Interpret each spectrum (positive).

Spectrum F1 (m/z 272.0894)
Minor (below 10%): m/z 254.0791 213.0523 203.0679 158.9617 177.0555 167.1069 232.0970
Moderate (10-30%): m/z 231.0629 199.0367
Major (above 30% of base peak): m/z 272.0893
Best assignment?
Ion formula probably C13H15NNaO4+. This ion alone may not settle the call. Estimated probability 0.85. Elutes at 215 s.
Peak assignments: m/z 199.0367 C10H8NaO3+ loss of C3H7NO; m/z 203.0679 C10H12NaO3+ loss of C3H3NO; m/z 213.0523 C11H10NaO3+ loss of C2H5NO; m/z 231.0629 C11H12NaO4+ loss of C2H3N; m/z 254.0791 C13H13NNaO3+ loss of H2O; m/z 272.0893 C13H15NNaO4+ precursor

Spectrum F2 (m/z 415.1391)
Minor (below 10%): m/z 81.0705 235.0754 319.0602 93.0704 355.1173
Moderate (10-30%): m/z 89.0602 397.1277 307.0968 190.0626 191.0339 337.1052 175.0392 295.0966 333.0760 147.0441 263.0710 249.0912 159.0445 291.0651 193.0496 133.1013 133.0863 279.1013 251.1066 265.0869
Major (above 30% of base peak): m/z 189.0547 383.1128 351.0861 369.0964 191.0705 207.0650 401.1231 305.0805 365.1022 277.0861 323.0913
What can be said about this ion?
Precursor loses CH4O to 383.1128. Fragments with one fitting formula: 133.1013 C10H13+, 133.0863 C6H13O3+, 93.0704 C7H9+, 89.0602 C4H9O2+, 81.0705 C6H9+. Elutes at 208 s.

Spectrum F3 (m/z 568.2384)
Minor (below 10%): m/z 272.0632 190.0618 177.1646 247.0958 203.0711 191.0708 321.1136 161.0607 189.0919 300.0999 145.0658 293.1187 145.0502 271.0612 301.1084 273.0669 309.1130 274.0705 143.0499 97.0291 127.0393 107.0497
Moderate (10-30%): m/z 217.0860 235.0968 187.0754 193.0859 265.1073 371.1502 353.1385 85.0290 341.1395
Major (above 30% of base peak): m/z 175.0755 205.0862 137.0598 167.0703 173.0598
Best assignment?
[M+NH4]+ of C27H34O12; a weak lead is Isoeucommin A, COc1cc(C2OCC3C(c4cc(OC)c(O)c(OC)c4)OCC23)ccc1OC1OC(CO)C(O)C(O)C1O or something close to it. Class: Lignan glycosides. Estimated probability 0.52. Elutes at 210 s.
Candidates for C27H34O12 [M+NH4]+, with the chance of each: 26% Isoeucommin A, COc1cc(C2OCC3C(c4cc(OC)c(O)c(OC)c4)OCC23)ccc1OC1OC(CO)C(O)C(O)C1O; 11% Eucommin A, COc1cc(C2OCC3C(c4cc(OC)c(OC5OC(CO)C(O)C(O)C5O)c(OC)c4)OCC23)ccc1O; 63% other
Peak assignments: m/z 85.0290 C4H5O2+; m/z 137.0598 C8H9O2+; m/z 143.0499 C10H7O+; m/z 145.0502 C6H9O4+; m/z 145.0658 C10H9O+; m/z 161.0607 C10H9O2+; m/z 167.0703 C9H11O3+; m/z 173.0598 C11H9O2+; m/z 175.0755 C11H11O2+; m/z 177.1646 C13H21+; m/z 187.0754 C12H11O2+; m/z 189.0919 C12H13O2+; m/z 191.0708 C11H11O3+; m/z 193.0859 C11H13O3+; m/z 203.0711 C12H11O3+; m/z 205.0862 C12H13O3+; m/z 217.0860 C13H13O3+; m/z 235.0968 C13H15O4+; m/z 265.1073 C14H17O5+; m/z 271.0612 C15H11O5+; m/z 293.1187 C19H17O3+; m/z 301.1084 C17H17O5+; m/z 309.1130 C19H17O4+; m/z 341.1395 C20H21O5+; m/z 371.1502 C21H23O6+ loss of C6H15NO6

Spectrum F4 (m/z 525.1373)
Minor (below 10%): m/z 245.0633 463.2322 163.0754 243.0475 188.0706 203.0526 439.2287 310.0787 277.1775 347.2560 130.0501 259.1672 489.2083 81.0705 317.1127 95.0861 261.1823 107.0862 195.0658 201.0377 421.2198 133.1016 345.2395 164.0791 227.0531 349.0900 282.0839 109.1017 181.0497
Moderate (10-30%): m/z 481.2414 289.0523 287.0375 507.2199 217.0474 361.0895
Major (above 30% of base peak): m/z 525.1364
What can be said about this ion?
Composition C25H26NaO11+; not identified further. This ion alone may not settle the call. Elutes at 220 s.

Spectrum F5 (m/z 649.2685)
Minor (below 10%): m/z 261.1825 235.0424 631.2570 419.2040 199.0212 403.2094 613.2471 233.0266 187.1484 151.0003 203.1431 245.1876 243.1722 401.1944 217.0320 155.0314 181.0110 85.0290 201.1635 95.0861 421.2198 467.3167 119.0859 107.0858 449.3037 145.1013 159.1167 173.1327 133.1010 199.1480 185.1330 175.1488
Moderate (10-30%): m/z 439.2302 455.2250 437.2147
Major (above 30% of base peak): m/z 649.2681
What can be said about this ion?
Ion formula probably C27H46NaO16+. Estimated probability 0.82. Elutes at 222 s.
Peak assignments: m/z 85.0290 C4H5O2+; m/z 95.0861 C7H11+; m/z 107.0858 C8H11+; m/z 119.0859 C9H11+; m/z 133.1010 C10H13+; m/z 145.1013 C11H13+; m/z 151.0003 C5H4NaO4+; m/z 155.0314 C5H8NaO4+; m/z 159.1167 C12H15+; m/z 173.1327 C13H17+; m/z 175.1488 C13H19+; m/z 181.0110 C6H6NaO5+; m/z 185.1330 C14H17+; m/z 187.1484 C14H19+; m/z 199.0212 C6H8NaO6+; m/z 199.1480 C15H19+; m/z 201.1635 C15H21+; m/z 203.1431 C14H19O+; m/z 217.0320 C6H10NaO7+; m/z 233.0266 C6H10NaO8+; m/z 235.0424 C6H12NaO8+; m/z 243.1722 C15H24NaO+; m/z 245.1876 C15H26NaO+; m/z 261.1825 C15H26NaO2+; m/z 403.2094 C21H32NaO6+; m/z 419.2040 C21H32NaO7+; m/z 421.2198 C21H34NaO7+; m/z 437.2147 C21H34NaO8+; m/z 439.2302 C21H36NaO8+; m/z 455.2250 C21H36NaO9+ loss of C6H10O7; m/z 631.2570 C27H44NaO15+ loss of H2O; m/z 649.2681 C27H46NaO16+ precursor

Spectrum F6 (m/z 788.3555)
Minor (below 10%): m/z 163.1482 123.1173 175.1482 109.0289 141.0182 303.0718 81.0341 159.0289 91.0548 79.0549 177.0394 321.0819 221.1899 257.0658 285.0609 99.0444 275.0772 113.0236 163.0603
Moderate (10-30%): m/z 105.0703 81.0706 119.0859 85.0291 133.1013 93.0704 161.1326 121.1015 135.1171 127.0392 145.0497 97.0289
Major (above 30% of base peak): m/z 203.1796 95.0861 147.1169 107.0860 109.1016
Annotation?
Fragments with one fitting formula: 163.1482 C12H19+, 161.1326 C12H17+, 147.1169 C11H15+, 145.0497 C6H9O4+, 135.1171 C10H15+, 133.1013 C10H13+, 127.0392 C6H7O3+, 123.1173 C9H15+, 121.1015 C9H13+, 119.0859 C9H11+, 109.1016 C8H13+, 109.0289 C6H5O2+, 107.0860 C8H11+, 105.0703 C8H9+, 97.0289 C5H5O2+, 95.0861 C7H11+, 93.0704 C7H9+, 91.0548 C7H7+, 85.0291 C4H5O2+, 81.0706 C6H9+, 81.0341 C5H5O+, 79.0549 C6H7+. Elutes at 214 s.

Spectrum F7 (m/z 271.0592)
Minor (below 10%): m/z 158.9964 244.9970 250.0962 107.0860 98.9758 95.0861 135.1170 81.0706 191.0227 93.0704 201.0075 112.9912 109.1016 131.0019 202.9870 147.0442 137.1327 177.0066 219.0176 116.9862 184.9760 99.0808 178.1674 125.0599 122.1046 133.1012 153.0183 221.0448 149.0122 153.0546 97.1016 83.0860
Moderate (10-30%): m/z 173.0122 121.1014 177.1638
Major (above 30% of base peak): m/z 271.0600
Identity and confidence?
Fragments with one fitting formula: 153.0546 C8H9O3+, 125.0599 C7H9O2+, 99.0808 C6H11O+, 93.0704 C7H9+, 83.0860 C6H11+, 81.0706 C6H9+. Elutes at 218 s.

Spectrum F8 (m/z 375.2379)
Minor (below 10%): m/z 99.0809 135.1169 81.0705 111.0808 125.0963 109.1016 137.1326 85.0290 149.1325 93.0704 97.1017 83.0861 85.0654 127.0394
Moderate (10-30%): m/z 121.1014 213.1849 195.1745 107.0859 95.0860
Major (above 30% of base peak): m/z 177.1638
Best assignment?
[M+H]+ of C19H34O7; a weak lead is Tsangane L 3-glucoside, CC1=C(CCC(C)O)C(C)(C)CC(OC2OC(CO)C(O)C(O)C2O)C1 or something close to it. Class: Prenol lipids. Estimated probability 0.65. Elutes at 206 s.
Candidates for C19H34O7 [M+H]+, with the chance of each: 34% Tsangane L 3-glucoside, CC1=C(CCC(C)O)C(C)(C)CC(OC2OC(CO)C(O)C(O)C2O)C1; 12% CC1=C(CCC(C)OC2OC(CO)C(O)C(O)C2O)C(C)(C)CC(O)C1; 54% other
Peak assignments: m/z 81.0705 C6H9+; m/z 95.0860 C7H11+; m/z 99.0809 C6H11O+; m/z 107.0859 C8H11+; m/z 111.0808 C7H11O+; m/z 121.1014 C9H13+; m/z 135.1169 C10H15+; m/z 177.1638 C13H21+ loss of C6H14O7; m/z 195.1745 C13H23O+ loss of C6H12O6; m/z 213.1849 C13H25O2+ loss of C6H10O5

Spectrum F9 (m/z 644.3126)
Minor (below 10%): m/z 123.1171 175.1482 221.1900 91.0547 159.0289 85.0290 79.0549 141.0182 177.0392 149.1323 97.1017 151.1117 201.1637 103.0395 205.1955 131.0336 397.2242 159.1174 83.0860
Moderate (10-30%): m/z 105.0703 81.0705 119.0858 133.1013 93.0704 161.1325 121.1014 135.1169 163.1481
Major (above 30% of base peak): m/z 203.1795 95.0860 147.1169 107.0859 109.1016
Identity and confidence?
Ion formula probably C27H50NO16+. This ion alone may not settle the call. Estimated probability 0.74. Elutes at 216 s.
Peak assignments: m/z 81.0705 C6H9+; m/z 91.0547 C7H7+; m/z 93.0704 C7H9+; m/z 95.0860 C7H11+; m/z 105.0703 C8H9+; m/z 107.0859 C8H11+; m/z 109.1016 C8H13+; m/z 119.0858 C9H11+; m/z 121.1014 C9H13+; m/z 123.1171 C9H15+; m/z 133.1013 C10H13+; m/z 135.1169 C10H15+; m/z 147.1169 C11H15+; m/z 161.1325 C12H17+; m/z 163.1481 C12H19+; m/z 175.1482 C13H19+; m/z 203.1795 C15H23+; m/z 221.1900 C15H25O+

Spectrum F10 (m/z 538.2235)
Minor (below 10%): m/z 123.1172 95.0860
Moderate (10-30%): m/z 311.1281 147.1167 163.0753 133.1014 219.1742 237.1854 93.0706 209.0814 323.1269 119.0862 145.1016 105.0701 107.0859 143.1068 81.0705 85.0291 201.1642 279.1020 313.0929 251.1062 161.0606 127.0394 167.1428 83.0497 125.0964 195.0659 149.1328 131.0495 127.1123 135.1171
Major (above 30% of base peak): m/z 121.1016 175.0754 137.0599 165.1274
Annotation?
Fragments with one fitting formula: 165.1274 C11H17O+, 149.1328 C11H17+, 147.1167 C11H15+, 145.1016 C11H13+, 143.1068 C8H15O2+, 135.1171 C10H15+, 133.1014 C10H13+, 127.1123 C8H15O+, 127.0394 C6H7O3+, 125.0964 C8H13O+, 123.1172 C9H15+, 121.1016 C9H13+, 119.0862 C9H11+, 107.0859 C8H11+, 105.0701 C8H9+, 95.0860 C7H11+, 93.0706 C7H9+, 85.0291 C4H5O2+, 83.0497 C5H7O+, 81.0705 C6H9+. Candidate ion formulas, none certain: C33H32NO6+ 0.22. Elutes at 212 s.

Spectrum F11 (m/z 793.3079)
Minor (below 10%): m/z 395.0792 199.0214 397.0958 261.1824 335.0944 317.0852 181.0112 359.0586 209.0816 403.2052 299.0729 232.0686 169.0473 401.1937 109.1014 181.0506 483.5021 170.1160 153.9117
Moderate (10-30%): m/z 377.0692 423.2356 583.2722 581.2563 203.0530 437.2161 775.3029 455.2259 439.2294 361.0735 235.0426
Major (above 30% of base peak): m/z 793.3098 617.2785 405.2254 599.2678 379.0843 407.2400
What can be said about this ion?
Precursor loses C6H8O6 to 617.2785. Fragments with one fitting formula: 109.1014 C8H13+. Elutes at 211 s.

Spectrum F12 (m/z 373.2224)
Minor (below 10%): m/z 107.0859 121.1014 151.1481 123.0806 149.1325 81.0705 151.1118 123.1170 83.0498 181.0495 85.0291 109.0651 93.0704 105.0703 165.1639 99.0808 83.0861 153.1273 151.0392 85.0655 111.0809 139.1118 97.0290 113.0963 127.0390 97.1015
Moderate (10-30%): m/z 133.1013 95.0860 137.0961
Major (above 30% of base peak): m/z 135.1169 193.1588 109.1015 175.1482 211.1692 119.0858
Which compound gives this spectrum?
Likely formula C19H32O7 ([M+H]+, ion C19H33O7+). Class: Fatty Acyls. Estimated probability 0.98. Elutes at 213 s.
Candidates for C19H32O7 [M+H]+, with the chance of each: 12% CC1=CC(=O)CC(C)(C)C1CCC(C)OC1OC(CO)C(O)C(O)C1O; 88% other
Peak assignments: m/z 81.0705 C6H9+; m/z 83.0498 C5H7O+; m/z 85.0291 C4H5O2+; m/z 95.0860 C7H11+; m/z 107.0859 C8H11+; m/z 109.1015 C8H13+; m/z 119.0858 C9H11+; m/z 121.1014 C9H13+; m/z 123.0806 C8H11O+; m/z 123.1170 C9H15+; m/z 133.1013 C10H13+; m/z 135.1169 C10H15+; m/z 137.0961 C9H13O+; m/z 149.1325 C11H17+; m/z 151.1118 C10H15O+; m/z 151.1481 C11H19+; m/z 175.1482 C13H19+ loss of C6H14O7; m/z 181.0495 C9H9O4+ loss of C10H24O3; m/z 193.1588 C13H21O+ loss of C6H12O6; m/z 211.1692 C13H23O2+ loss of C6H10O5

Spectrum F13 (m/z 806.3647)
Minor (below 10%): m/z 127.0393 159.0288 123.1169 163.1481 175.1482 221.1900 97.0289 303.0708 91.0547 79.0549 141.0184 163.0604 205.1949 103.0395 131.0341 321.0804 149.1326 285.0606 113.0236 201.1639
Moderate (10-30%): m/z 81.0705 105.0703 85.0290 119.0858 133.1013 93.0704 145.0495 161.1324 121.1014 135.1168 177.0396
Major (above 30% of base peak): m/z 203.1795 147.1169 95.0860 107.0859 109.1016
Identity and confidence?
Fragments with one fitting formula: 163.1481 C12H19+, 161.1324 C12H17+, 147.1169 C11H15+, 135.1168 C10H15+, 133.1013 C10H13+, 127.0393 C6H7O3+, 123.1169 C9H15+, 121.1014 C9H13+, 119.0858 C9H11+, 109.1016 C8H13+, 107.0859 C8H11+, 105.0703 C8H9+, 97.0289 C5H5O2+, 95.0860 C7H11+, 93.0704 C7H9+, 85.0290 C4H5O2+, 81.0705 C6H9+. Elutes at 207 s.

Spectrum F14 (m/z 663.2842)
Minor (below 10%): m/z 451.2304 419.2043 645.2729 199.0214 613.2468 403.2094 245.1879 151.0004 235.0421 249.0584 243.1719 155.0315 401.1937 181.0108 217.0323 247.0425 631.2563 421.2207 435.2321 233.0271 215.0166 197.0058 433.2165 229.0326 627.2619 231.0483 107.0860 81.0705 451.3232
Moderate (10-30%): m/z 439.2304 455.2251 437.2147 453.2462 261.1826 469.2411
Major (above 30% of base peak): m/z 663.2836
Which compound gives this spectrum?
Ion formula probably C28H48NaO16+. This ion alone may not settle the call. Estimated probability 0.62. Elutes at 221 s.
Peak assignments: m/z 151.0004 C5H4NaO4+; m/z 155.0315 C5H8NaO4+; m/z 181.0108 C6H6NaO5+; m/z 197.0058 C6H6NaO6+; m/z 199.0214 C6H8NaO6+; m/z 215.0166 C6H8NaO7+; m/z 217.0323 C6H10NaO7+; m/z 229.0326 C7H10NaO7+; m/z 231.0483 C7H12NaO7+; m/z 233.0271 C6H10NaO8+; m/z 235.0421 C6H12NaO8+; m/z 243.1719 C15H24NaO+; m/z 245.1879 C15H26NaO+; m/z 247.0425 C7H12NaO8+; m/z 249.0584 C7H14NaO8+; m/z 261.1826 C15H26NaO2+; m/z 403.2094 C21H32NaO6+; m/z 419.2043 C21H32NaO7+; m/z 421.2207 C21H34NaO7+; m/z 437.2147 C21H34NaO8+; m/z 439.2304 C21H36NaO8+; m/z 451.2304 C22H36NaO8+; m/z 453.2462 C22H38NaO8+; m/z 455.2251 C21H36NaO9+; m/z 469.2411 C22H38NaO9+ loss of C6H10O7; m/z 645.2729 C28H46NaO15+ loss of H2O; m/z 663.2836 C28H48NaO16+ precursor

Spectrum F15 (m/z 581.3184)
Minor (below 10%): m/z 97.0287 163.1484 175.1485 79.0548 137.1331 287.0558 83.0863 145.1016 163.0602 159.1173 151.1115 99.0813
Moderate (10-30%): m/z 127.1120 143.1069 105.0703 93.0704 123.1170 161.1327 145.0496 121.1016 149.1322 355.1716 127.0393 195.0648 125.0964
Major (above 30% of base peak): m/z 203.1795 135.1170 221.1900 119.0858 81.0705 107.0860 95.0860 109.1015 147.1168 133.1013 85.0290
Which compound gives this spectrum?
Likely formula C27H48O13 ([M+H]+, ion C27H49O13+). Estimated probability 0.87. Elutes at 208 s.
Peak assignments: m/z 79.0548 C6H7+; m/z 81.0705 C6H9+; m/z 83.0863 C6H11+; m/z 85.0290 C4H5O2+; m/z 93.0704 C7H9+; m/z 95.0860 C7H11+; m/z 97.0287 C5H5O2+; m/z 105.0703 C8H9+; m/z 107.0860 C8H11+; m/z 109.1015 C8H13+; m/z 119.0858 C9H11+; m/z 121.1016 C9H13+; m/z 123.1170 C9H15+; m/z 125.0964 C8H13O+; m/z 127.0393 C6H7O3+; m/z 127.1120 C8H15O+; m/z 133.1013 C10H13+; m/z 135.1170 C10H15+; m/z 137.1331 C10H17+; m/z 143.1069 C8H15O2+; m/z 145.0496 C6H9O4+; m/z 145.1016 C11H13+; m/z 147.1168 C11H15+; m/z 149.1322 C11H17+; m/z 159.1173 C12H15+; m/z 161.1327 C12H17+; m/z 163.0602 C6H11O5+; m/z 163.1484 C12H19+; m/z 175.1485 C13H19+; m/z 195.0648 C10H11O4+; m/z 203.1795 C15H23+; m/z 221.1900 C15H25O+; m/z 287.0558 C15H11O6+

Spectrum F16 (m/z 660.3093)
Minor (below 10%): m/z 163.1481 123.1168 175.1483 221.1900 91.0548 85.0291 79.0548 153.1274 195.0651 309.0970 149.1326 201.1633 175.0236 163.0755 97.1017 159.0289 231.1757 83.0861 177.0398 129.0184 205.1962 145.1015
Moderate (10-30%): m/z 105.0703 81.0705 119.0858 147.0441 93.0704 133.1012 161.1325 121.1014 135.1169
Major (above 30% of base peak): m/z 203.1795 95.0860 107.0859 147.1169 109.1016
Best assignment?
Fragments with one fitting formula: 163.1481 C12H19+, 161.1325 C12H17+, 147.1169 C11H15+, 135.1169 C10H15+, 133.1012 C10H13+, 123.1168 C9H15+, 121.1014 C9H13+, 119.0858 C9H11+, 109.1016 C8H13+, 107.0859 C8H11+, 105.0703 C8H9+, 95.0860 C7H11+, 93.0704 C7H9+, 81.0705 C6H9+. Candidate ion formulas, none certain: C27H50NO17+ 0.11. Elutes at 214 s.

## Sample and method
Sample origin: Stachytarpheta cayennensis
Mass spectrometer: Q Exactive
Material: plant
Extract: methanol-water (4:1)
Latitude and longitude as deposited: 21.64 N, 158.06 W
Method: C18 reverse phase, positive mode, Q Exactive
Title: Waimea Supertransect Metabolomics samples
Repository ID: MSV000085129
